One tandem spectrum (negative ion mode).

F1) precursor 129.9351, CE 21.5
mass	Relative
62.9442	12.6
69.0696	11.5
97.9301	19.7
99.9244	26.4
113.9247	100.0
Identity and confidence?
Likely inorganic or metal-containing ion. This scan alone may not settle the call. (p = 0.78). Elutes at 123 s.

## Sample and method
Organism: Solanum lycopersicum
MS platform: Thermo Q Exactive Plus Orbitrap
Preparation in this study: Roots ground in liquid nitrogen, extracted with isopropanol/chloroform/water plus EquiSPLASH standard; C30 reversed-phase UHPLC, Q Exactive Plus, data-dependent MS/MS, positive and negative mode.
Method: C30 reversed phase, negative mode
Extract: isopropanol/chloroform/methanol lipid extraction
Material: roots
Strain: Moneymaker
Treatment: control (no waterlogging)
Project: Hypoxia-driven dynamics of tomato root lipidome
